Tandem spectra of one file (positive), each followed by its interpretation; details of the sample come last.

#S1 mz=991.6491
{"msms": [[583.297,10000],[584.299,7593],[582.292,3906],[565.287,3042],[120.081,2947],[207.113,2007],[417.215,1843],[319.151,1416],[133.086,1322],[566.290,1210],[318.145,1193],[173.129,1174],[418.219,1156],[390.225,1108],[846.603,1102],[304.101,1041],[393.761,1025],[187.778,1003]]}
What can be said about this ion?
By mass alone: 173.129 C8H17N2O2+, 120.081 C8H10N+. Often a marker: 120.081 (phenylalanine immonium); isomers are possible. Observed at 227 s. Energy setting: 35.

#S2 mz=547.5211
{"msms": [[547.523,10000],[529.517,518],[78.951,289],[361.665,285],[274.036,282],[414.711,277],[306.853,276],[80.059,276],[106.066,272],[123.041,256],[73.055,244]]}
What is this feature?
Best ion formula, uncertain: C35H67N2O2+. A better scan would help confirm this. Observed at 223 s. Energy setting: 35.

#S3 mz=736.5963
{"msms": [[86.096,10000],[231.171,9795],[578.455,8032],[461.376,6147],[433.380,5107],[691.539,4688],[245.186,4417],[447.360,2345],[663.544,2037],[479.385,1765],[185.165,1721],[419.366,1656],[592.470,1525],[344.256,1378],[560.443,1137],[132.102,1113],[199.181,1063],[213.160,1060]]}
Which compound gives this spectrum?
By mass alone: 132.102 C6H14NO2+, 86.096 C5H12N+. Often a marker: 86.096 (leucine or isoleucine immonium); isomers are possible. Observed at 224 s. Energy setting: 35.

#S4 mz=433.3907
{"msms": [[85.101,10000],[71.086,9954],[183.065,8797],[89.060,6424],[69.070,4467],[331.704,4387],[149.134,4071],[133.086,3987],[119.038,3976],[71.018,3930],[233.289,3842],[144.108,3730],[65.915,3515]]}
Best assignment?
Best ion formula, uncertain: C25H53O5+. A better scan would help confirm this. Observed at 231 s. Energy setting: 35.

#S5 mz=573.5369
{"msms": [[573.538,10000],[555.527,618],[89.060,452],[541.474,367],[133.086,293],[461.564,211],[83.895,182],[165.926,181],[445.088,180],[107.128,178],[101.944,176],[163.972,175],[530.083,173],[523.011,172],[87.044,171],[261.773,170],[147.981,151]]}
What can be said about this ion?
Losses from the precursor: H2O to 555.527. By mass alone: 89.060 C4H9O2+, 87.044 C4H7O2+. Often a marker: 89.060 (polyethylene glycol unit); isomers are possible. Observed at 224 s. Energy setting: 35.

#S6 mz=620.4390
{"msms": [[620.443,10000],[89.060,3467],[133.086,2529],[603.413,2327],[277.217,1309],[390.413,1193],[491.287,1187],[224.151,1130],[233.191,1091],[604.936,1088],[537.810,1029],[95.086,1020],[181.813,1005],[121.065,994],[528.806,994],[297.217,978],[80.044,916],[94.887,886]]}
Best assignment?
By mass alone: 121.065 C8H9O+, 95.086 C7H11+, 89.060 C4H9O2+. Often a marker: 89.060 (polyethylene glycol unit); isomers are possible. Observed at 223 s. Energy setting: 35.

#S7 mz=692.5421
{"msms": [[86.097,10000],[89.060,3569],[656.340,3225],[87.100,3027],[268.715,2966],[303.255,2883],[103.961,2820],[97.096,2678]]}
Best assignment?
Best ion formula, uncertain: C39H71N4O6+. The selected precursor is its M+1 isotope peak. Observed at 223 s. Energy setting: 35.

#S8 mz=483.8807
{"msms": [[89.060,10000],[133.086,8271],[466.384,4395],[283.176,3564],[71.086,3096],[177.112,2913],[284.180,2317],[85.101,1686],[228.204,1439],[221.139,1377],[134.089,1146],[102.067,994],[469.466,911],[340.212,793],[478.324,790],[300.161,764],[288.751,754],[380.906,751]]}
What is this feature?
By mass alone: 89.060 C4H9O2+, 85.101 C6H13+, 71.086 C5H11+. Often a marker: 89.060 (polyethylene glycol unit); isomers are possible. The spectrum may be mixed. Observed at 225 s. Energy setting: 35.

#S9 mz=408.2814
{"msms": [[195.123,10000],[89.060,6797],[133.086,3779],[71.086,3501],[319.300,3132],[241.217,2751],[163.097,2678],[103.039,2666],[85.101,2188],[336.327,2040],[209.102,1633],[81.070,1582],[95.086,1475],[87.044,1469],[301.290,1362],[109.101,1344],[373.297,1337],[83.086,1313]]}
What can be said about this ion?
By mass alone: 163.097 C7H15O4+, 109.101 C8H13+, 103.039 C4H7O3+, 95.086 C7H11+, 89.060 C4H9O2+, 87.044 C4H7O2+, 85.101 C6H13+, 83.086 C6H11+, 81.070 C6H9+, 71.086 C5H11+. Often a marker: 89.060 (polyethylene glycol unit); isomers are possible. The spectrum may be mixed. Observed at 233 s. Energy setting: 35.

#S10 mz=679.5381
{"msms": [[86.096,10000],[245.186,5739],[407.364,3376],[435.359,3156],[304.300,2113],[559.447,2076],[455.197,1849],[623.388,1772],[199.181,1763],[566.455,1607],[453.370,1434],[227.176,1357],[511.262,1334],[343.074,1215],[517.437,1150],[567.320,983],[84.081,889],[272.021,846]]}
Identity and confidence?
Likely formula C38H70N4O6 ([M+H]+, ion C38H71N4O6+). Observed at 228 s. Energy setting: 35.
Candidates for C38H70N4O6 [M+H]+, with the chance of each: 0.12 CCCCCCCCCCCC1CC(=O)NC(CC(C)C)C(=O)NC(CC(C)C)C(=O)NC(CC(C)C)C(=O)NC(CC(C)C)C(=O)O1 (in silico); 0.05 CCCCCCCCCCCC1CC(=O)NC(CC(C)C)C(=O)NC(CC(C)C)C(=O)NC(CC(C)C)C(=O)NC(C(C)CC)C(=O)O1 (in silico); 0.83 none of these
Peak assignments: 559.447 C34H59N2O4+; 517.437 C32H57N2O3+; 453.370 C26H49N2O4+; 435.359 C26H47N2O3+; 407.364 C25H47N2O2+; 304.300 C21H38N+; 245.186 C12H25N2O3+; 227.176 C12H23N2O2+; 199.181 C11H23N2O+; 86.096 C5H12N+; 84.081 C5H10N+

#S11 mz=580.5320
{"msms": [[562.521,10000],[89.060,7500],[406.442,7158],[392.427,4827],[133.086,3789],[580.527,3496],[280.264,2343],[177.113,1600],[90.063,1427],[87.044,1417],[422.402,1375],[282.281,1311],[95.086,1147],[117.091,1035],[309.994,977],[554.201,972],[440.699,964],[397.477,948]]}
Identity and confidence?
Best ion formula, uncertain: C36H70NO4+. The spectrum may be mixed. Observed at 221 s. Energy setting: 35.
Peak assignments: 580.527 C36H70NO4+ (precursor); 562.521 C36H68NO3+ loss of H2O; 406.442 C28H56N+; 392.427 C27H54N+; 280.264 C18H34NO+; 117.091 C6H13O2+; 95.086 C7H11+; 87.044 C4H7O2+

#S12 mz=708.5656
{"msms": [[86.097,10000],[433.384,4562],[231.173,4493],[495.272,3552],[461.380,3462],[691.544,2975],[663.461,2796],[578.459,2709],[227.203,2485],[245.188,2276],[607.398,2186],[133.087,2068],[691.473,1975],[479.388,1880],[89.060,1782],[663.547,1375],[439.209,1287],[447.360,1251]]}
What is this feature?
Best ion formula, uncertain: C39H74N5O6+. Another ion of the same compound would help confirm this. Observed at 224 s. Energy setting: 35.

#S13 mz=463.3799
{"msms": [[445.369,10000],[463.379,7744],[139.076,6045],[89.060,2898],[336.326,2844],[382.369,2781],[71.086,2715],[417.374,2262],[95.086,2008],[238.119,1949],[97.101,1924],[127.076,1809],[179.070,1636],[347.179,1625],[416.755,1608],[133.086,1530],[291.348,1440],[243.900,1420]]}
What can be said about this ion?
Best ion formula, uncertain: C29H51O4+. Observed at 233 s. Energy setting: 35.
Peak assignments: 463.379 C29H51O4+ (precursor); 445.369 C29H49O3+ loss of H2O; 417.374 C28H49O2+ loss of CH2O2; 238.119 C13H18O4+•; 179.070 C10H11O3+; 139.076 C8H11O2+; 127.076 C7H11O2+; 97.101 C7H13+; 95.086 C7H11+; 71.086 C5H11+

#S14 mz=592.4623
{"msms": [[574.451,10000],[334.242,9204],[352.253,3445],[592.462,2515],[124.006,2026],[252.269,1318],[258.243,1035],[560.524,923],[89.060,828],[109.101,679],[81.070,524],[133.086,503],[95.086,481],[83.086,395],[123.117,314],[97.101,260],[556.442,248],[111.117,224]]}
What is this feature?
[M+H]+ of C32H65NO6S; a weak lead is CC(C)CCCCCCCCCCCC(O)C(CS(=O)(=O)O)NC(=O)C(O)CCCCCCCCCCC(C)C or something close to it. Observed at 228 s. Energy setting: 35.
Candidates for C32H65NO6S [M+H]+, with the chance of each: 0.40 CC(C)CCCCCCCCCCCC(O)C(CS(=O)(=O)O)NC(=O)C(O)CCCCCCCCCCC(C)C; 0.10 CCCCCCCCCCCCCCC(O)C(CS(=O)(=O)O)NC(=O)C(O)CCCCCCCCCCCCC; 0.50 none of these
Peak assignments: 592.462 C32H66NO6S+ (precursor); 574.451 C32H64NO5S+ loss of H2O; 352.253 C17H38NO4S+; 334.242 C17H36NO3S+; 258.243 C15H32NO2+; 252.269 C17H34N+; 124.006 C2H6NO3S+; 109.101 C8H13+; 95.086 C7H11+; 81.070 C6H9+

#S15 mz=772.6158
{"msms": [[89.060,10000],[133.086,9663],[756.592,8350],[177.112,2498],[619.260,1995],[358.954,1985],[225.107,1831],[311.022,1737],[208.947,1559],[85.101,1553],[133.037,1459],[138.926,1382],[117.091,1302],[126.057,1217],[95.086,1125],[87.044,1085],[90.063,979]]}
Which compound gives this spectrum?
Likely formula C40H82O12 ([M+NH4]+, ion C40H86NO12+). Class: Organooxygen compounds. A better scan would help confirm this. Observed at 226 s. Energy setting: 35.
Candidates for C40H82O12 [M+NH4]+, with the chance of each: 0.46 CCCCCCCCCCCCCCCCCCOCCOCCOCCOCCOCCOCCOCCOCCOCCOCCOCCO; 0.54 none of these
Peak assignments: 177.112 C8H17O4+; 117.091 C6H13O2+; 95.086 C7H11+; 89.060 C4H9O2+; 87.044 C4H7O2+; 85.101 C6H13+

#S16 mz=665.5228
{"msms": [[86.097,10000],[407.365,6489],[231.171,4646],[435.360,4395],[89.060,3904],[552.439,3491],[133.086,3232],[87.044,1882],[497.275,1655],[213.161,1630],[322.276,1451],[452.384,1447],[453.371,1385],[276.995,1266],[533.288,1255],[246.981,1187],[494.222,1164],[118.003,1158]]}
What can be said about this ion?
Best ion formula, uncertain: C37H69N4O6+. Observed at 221 s. Energy setting: 35.
Peak assignments: 552.439 C31H58N3O5+; 453.371 C26H49N2O4+; 452.384 C26H50N3O3+; 231.171 C11H23N2O3+; 213.161 C11H21N2O2+; 87.044 C4H7O2+; 86.097 C5H12N+

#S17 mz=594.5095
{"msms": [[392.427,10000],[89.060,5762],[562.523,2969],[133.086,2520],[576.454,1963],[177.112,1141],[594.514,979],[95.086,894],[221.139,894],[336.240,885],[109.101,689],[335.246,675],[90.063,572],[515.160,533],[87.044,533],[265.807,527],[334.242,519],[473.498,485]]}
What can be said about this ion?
By mass alone: 109.101 C8H13+, 95.086 C7H11+, 89.060 C4H9O2+, 87.044 C4H7O2+. Often a marker: 89.060 (polyethylene glycol unit); isomers are possible. The spectrum may be mixed. Observed at 227 s. Energy setting: 35.

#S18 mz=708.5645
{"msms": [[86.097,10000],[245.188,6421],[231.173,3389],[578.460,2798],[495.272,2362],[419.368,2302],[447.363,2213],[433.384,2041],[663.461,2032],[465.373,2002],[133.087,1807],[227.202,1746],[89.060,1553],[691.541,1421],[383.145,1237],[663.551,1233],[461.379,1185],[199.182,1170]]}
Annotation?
Best ion formula, uncertain: C39H74N5O6+. Another ion of the same compound would help confirm this. The spectrum may be mixed. Observed at 221 s. Energy setting: 35.
Peak assignments: 245.188 C15H23N3+•; 231.173 C14H21N3+•; 227.202 C14H27O2+; 86.097 C5H12N+

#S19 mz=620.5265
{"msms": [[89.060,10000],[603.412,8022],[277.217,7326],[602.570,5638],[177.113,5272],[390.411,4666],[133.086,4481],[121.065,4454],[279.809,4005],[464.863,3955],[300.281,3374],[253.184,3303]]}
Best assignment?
Best ion formula, uncertain: C38H70NO5+. The spectrum may be mixed. Observed at 223 s. Energy setting: 35.
Peak assignments: 390.411 C27H52N+; 300.281 C22H36+•; 277.217 C18H29O2+; 121.065 C8H9O+

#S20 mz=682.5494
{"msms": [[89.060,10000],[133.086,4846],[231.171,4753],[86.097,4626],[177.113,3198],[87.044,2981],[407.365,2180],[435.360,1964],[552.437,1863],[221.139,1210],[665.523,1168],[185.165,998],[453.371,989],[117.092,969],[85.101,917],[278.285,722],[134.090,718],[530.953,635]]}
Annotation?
Best ion formula, uncertain: C37H72N5O6+. The spectrum may be mixed. Observed at 221 s. Energy setting: 35.
Peak assignments: 665.523 C37H69N4O6+ loss of NH3; 552.437 C31H58N3O5+; 435.360 C26H47N2O3+; 407.365 C25H47N2O2+; 278.285 C19H36N+; 231.171 C11H23N2O3+; 185.165 C10H21N2O+; 117.092 C6H13O2+; 87.044 C4H7O2+; 86.097 C5H12N+; 85.101 C6H13+

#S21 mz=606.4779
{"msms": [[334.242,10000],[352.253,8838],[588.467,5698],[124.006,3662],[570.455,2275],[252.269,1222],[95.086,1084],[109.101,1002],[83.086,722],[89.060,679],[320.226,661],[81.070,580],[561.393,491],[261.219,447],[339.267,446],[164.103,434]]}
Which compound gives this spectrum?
Likely formula C33H67NO6S ([M+H]+, ion C33H68NO6S+). Class: Fatty Acyls. The spectrum may be mixed. Observed at 225 s. Energy setting: 35.
Candidates for C33H67NO6S [M+H]+, with the chance of each: 0.07 CC(C)CCCCCCCCCCCC(O)C(=O)NC(CS(=O)(=O)O)C(O)CCCCCCCCCCCC(C)C (in silico); 0.04 CCCCCCCCCCCCCCC(O)C(=O)NC(CS(=O)(=O)O)C(O)CCCCCCCCCCCCCC; 0.89 none of these
Peak assignments: 588.467 C33H66NO5S+ loss of H2O; 570.455 C33H64NO4S+ loss of 2 H2O; 352.253 C17H38NO4S+; 334.242 C17H36NO3S+; 320.226 C16H34NO3S+; 252.269 C17H34N+; 124.006 C2H6NO3S+; 109.101 C8H13+; 95.086 C7H11+; 83.086 C6H11+; 81.070 C6H9+

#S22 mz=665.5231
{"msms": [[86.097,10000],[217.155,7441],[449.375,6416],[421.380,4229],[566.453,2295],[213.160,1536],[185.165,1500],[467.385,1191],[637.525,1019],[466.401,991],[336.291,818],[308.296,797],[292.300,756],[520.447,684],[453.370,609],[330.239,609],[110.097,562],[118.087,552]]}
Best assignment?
Best ion formula, uncertain: C37H69N4O6+. Observed at 231 s. Energy setting: 35.
Peak assignments: 637.525 C36H69N4O5+ loss of CO; 566.453 C32H60N3O5+ loss of C5H9NO; 520.447 C31H58N3O3+; 467.385 C27H51N2O4+; 466.401 C27H52N3O3+; 453.370 C26H49N2O4+; 449.375 C27H49N2O3+; 421.380 C26H49N2O2+; 336.291 C21H38NO2+; 330.239 C16H32N3O4+; 308.296 C20H38NO+; 292.300 C20H38N+; 217.155 C10H21N2O3+; 213.160 C11H21N2O2+; 185.165 C10H21N2O+; 118.087 C5H12NO2+; 110.097 C7H12N+; 86.097 C5H12N+

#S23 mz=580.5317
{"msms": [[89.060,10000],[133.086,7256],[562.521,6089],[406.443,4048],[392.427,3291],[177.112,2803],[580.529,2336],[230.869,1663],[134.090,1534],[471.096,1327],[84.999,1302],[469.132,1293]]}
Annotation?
Best ion formula, uncertain: C36H70NO4+. Observed at 224 s. Energy setting: 35.
Peak assignments: 580.529 C36H70NO4+ (precursor); 562.521 C36H68NO3+ loss of H2O

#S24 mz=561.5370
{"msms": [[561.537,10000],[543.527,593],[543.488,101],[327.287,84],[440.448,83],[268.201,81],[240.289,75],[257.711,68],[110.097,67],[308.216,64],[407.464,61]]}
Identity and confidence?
Candidate ion formulas, none certain: C36H69N2O2+ 0.93. Top candidate: [M+H]+ of C36H68N2O2. Under C36H69N2O2+: peaks explained: 543.527 C36H67N2O+, 440.448 C28H58NO2+, 110.097 C7H12N+. Losses from the precursor: H2O to 543.527. Observed at 224 s. Energy setting: 35.

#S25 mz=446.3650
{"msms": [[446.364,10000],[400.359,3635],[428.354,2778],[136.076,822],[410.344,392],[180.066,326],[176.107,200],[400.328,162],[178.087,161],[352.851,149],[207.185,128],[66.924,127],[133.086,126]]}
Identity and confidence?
Best ion formula, uncertain: C28H48NO3+. A better scan would help confirm this. Observed at 233 s. Energy setting: 35.
Peak assignments: 446.364 C28H48NO3+ (precursor); 428.354 C28H46NO2+ loss of H2O; 410.344 C28H44NO+ loss of 2 H2O; 400.359 C27H46NO+ loss of CH2O2; 180.066 C9H10NO3+; 178.087 C10H12NO2+; 176.107 C11H14NO+; 136.076 C8H10NO+

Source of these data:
Organism or sample type: Homo sapiens
Instrument: Obitrap ID-X Tribrid
Study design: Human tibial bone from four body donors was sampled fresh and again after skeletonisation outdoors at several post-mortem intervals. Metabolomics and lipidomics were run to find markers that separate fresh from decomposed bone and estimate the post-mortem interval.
This injection: time: 219 days post-mortem; clinical group: deceased body donor; decomposition stage: Skeletonised; material: tibial bone; method: reversed-phase C18, positive ESI, lipidomics
Dataset: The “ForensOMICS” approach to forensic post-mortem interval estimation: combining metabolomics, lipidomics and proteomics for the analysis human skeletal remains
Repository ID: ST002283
